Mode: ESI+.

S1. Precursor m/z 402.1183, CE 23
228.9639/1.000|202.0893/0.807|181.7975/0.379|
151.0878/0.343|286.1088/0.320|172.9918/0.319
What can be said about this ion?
Tentative composition C20H20NO8+. Another ion of the same compound would help confirm this. Some main peaks are unassigned, so the spectrum may be mixed. Retention 2.7 min.

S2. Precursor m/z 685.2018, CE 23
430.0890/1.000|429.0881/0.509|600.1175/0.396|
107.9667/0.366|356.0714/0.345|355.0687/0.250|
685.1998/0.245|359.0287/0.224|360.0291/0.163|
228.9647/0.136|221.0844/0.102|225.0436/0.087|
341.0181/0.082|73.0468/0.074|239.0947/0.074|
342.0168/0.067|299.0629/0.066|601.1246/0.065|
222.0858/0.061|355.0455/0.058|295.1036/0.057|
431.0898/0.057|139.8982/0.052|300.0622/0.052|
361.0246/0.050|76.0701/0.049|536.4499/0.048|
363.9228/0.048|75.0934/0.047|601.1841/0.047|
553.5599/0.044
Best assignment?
Reads as siloxane background ion. (p = 0.95). Retention 2.7 min.

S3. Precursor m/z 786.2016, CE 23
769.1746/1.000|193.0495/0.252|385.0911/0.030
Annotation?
[M+NH4]+ of C40H32O16, probably O=C1OCCOC(=O)c2ccc(cc2)C(=O)OCCOC(=O)c2ccc(cc2)C(=O)OCCOC(=O)c2ccc(cc2)C(=O)OCCOC(=O)c2ccc1cc2. (p = 0.72). Retention 2.7 min.
Peak assignments: 769.1746 = C40H33O16+ (NH3 lost) | 193.0495 = C10H9O4+
Candidates for C40H32O16 [M+NH4]+, with the chance of each: 0.72 O=C1OCCOC(=O)c2ccc(cc2)C(=O)OCCOC(=O)c2ccc(cc2)C(=O)OCCOC(=O)c2ccc(cc2)C(=O)OCCOC(=O)c2ccc1cc2 | 0.28 not listed

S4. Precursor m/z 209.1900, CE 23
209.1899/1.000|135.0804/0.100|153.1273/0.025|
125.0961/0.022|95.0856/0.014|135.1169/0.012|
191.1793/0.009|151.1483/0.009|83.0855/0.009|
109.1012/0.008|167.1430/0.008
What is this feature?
Composition C14H25O+; not identified further. Retention 2.7 min.

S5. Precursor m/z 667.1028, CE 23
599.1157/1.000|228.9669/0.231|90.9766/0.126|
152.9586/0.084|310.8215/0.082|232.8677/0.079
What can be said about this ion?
Reads as inorganic or metal-containing ion. (p = 0.65). Retention 2.8 min.

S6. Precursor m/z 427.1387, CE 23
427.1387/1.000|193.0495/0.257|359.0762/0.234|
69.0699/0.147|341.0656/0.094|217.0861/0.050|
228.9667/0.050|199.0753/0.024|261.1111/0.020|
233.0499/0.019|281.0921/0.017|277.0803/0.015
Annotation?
Tentative composition C23H23O8+. (p = 0.83). Retention 2.8 min.
Peak assignments: 427.1387 = precursor | 359.0762 = C18H15O8+ (C5H8 lost) | 341.0656 = C18H13O7+ (C5H10O lost) | 261.1111 = C15H17O4+ | 217.0861 = C13H13O3+ | 199.0753 = C13H11O2+ | 193.0495 = C10H9O4+ | 69.0699 = C5H9+

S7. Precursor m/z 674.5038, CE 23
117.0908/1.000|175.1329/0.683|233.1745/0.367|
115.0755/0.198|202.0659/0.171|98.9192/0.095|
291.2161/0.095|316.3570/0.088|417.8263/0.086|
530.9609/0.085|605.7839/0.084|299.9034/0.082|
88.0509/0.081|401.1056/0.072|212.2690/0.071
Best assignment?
[M+NH4]+ of C33H68O12; best candidate, uncertain: PPG (11), CC(O)COC(C)COC(C)COC(C)COC(C)COC(C)COC(C)COC(C)COC(C)COC(C)COC(C)CO. (p = 0.68). Retention 2.8 min.
Peak assignments: 291.2161 = C15H31O5+ | 233.1745 = C12H25O4+ | 175.1329 = C9H19O3+ | 117.0908 = C6H13O2+ | 115.0755 = C6H11O2+
Candidates for C33H68O12 [M+NH4]+, with the chance of each: 0.68 PPG (11), CC(O)COC(C)COC(C)COC(C)COC(C)COC(C)COC(C)COC(C)COC(C)COC(C)COC(C)CO | 0.32 not listed

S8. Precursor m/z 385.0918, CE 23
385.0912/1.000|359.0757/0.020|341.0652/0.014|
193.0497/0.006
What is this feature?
[M+H]+ of C20H16O8; best candidate, uncertain: O=C1OCCOC(=O)c2ccc(cc2)C(=O)OCCOC(=O)c2ccc1cc2. (p = 0.63). Retention 2.8 min.
Peak assignments: 385.0912 = precursor | 359.0757 = C18H15O8+ (C2H2 lost) | 341.0652 = C18H13O7+ (C2H4O lost) | 193.0497 = C10H9O4+
Candidates for C20H16O8 [M+H]+, with the chance of each: 0.63 O=C1OCCOC(=O)c2ccc(cc2)C(=O)OCCOC(=O)c2ccc1cc2 | 0.05 O=C1OCCOC(=O)c2cccc(c2)C(=O)OCCOC(=O)c2cccc1c2 | 0.32 not listed

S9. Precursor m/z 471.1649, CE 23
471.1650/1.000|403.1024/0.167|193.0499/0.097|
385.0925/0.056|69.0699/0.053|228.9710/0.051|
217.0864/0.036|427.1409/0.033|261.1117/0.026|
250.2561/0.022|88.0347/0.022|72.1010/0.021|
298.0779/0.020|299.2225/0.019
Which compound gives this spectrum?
Neutral losses: C5H8 to 403.1024. Retention 2.7 min.

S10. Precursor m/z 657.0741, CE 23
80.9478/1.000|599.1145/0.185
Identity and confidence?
Reads as inorganic or metal-containing ion. A better scan would help confirm this. (p = 0.78). Retention 2.9 min.

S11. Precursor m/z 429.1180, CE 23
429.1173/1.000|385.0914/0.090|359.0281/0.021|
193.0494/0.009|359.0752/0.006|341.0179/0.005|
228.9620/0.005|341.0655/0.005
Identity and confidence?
Reads as siloxane background ion. A better scan would help confirm this. (p = 0.93). Retention 2.9 min.

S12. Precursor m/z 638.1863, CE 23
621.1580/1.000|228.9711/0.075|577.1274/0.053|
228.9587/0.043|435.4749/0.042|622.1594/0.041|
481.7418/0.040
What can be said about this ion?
Tentative composition C32H32NO13+. Retention 2.9 min.

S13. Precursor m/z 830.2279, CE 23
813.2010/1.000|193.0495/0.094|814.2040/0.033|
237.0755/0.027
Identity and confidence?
[M+NH4]+ of C42H36O17; best candidate, uncertain: O=C1OCCOCCOC(=O)c2ccc(cc2)C(=O)OCCOC(=O)c2ccc(cc2)C(=O)OCCOC(=O)c2ccc(cc2)C(=O)OCCOC(=O)c2ccc1cc2. (p = 0.54). Retention 2.8 min.
Peak assignments: 813.2010 = C42H37O17+ (NH3 lost) | 193.0495 = C10H9O4+
Candidates for C42H36O17 [M+NH4]+, with the chance of each: 0.54 O=C1OCCOCCOC(=O)c2ccc(cc2)C(=O)OCCOC(=O)c2ccc(cc2)C(=O)OCCOC(=O)c2ccc(cc2)C(=O)OCCOC(=O)c2ccc1cc2 | 0.46 not listed

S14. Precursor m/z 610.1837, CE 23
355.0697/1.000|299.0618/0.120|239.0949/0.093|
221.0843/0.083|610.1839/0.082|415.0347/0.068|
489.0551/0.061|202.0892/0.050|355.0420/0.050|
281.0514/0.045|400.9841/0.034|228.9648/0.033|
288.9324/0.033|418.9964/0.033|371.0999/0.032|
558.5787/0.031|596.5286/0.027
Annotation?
Reads as siloxane background ion. (p = 0.95). Retention 2.8 min.

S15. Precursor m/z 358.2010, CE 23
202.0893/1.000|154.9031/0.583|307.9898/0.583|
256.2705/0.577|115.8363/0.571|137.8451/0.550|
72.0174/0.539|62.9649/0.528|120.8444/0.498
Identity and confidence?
Tentative composition C21H28NO4+. A better scan would help confirm this. Some main peaks are unassigned, so the spectrum may be mixed. Retention 2.8 min.

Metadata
Sample origin: Homo sapiens
Mass spectrometer: Thermo Orbitrap Exploris 240
Study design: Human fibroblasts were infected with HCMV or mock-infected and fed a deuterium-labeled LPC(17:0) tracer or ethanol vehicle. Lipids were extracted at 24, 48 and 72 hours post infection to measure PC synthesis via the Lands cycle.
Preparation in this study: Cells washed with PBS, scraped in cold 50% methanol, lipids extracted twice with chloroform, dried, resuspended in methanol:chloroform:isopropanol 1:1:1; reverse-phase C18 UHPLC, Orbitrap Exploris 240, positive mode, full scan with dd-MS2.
Treatment: mock infection
Material: cultured fibroblast cells
Strain: HFF-hTERT fibroblasts
Time: 72 hours post infection
Title: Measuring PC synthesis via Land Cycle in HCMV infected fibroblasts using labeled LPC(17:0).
